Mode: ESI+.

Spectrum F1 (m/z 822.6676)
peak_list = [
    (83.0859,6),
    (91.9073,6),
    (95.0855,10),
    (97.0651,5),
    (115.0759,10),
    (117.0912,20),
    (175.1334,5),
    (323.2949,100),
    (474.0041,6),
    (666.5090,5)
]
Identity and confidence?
Fragments with one fitting formula: 117.0912 C6H13O2+, 115.0759 C6H11O2+, 97.0651 C6H9O+, 95.0855 C7H11+, 83.0859 C6H11+. Retention 560 s.

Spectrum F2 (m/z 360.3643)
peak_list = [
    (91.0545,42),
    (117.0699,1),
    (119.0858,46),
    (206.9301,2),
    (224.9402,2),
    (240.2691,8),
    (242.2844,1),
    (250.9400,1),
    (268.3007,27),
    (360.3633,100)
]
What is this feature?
[M]+ of C25H46N; a weak lead is (4-ethylphenyl)methyl-dimethyl-tetradecylazanium, CCCCCCCCCCCCCC[N+](C)(C)Cc1ccc(CC)cc1 or something close to it. Class: Benzene and substituted derivatives. Retention 584 s.
Ranked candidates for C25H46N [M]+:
0.30 (4-ethylphenyl)methyl-dimethyl-tetradecylazanium, CCCCCCCCCCCCCC[N+](C)(C)Cc1ccc(CC)cc1
0.13 Cetalkonium, CCCCCCCCCCCCCCCC[N+](C)(C)Cc1ccccc1
0.57 none of these
Fragment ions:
m/z 360.3633 C25H46N+ precursor
m/z 268.3007 C18H38N+ (loss of C7H8)
m/z 240.2691 C16H34N+
m/z 119.0858 C9H11+
m/z 91.0545 C7H7+

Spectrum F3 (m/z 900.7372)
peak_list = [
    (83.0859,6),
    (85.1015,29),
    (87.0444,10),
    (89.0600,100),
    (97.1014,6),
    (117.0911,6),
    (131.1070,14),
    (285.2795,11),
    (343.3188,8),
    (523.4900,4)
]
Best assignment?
Likely formula C48H98O13 ([M+NH4]+, ion C48H102NO13+). Retention 551 s.
Fragment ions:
m/z 285.2795 C18H37O2+
m/z 131.1070 C7H15O2+
m/z 117.0911 C6H13O2+
m/z 97.1014 C7H13+
m/z 87.0444 C4H7O2+
m/z 85.1015 C6H13+
m/z 83.0859 C6H11+

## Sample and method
Study organism: Homo sapiens
Mass spectrometer: Q Exactive
Material: surface swab
Extract: ethanol
Setting: house
Study: Homechem LCMS data
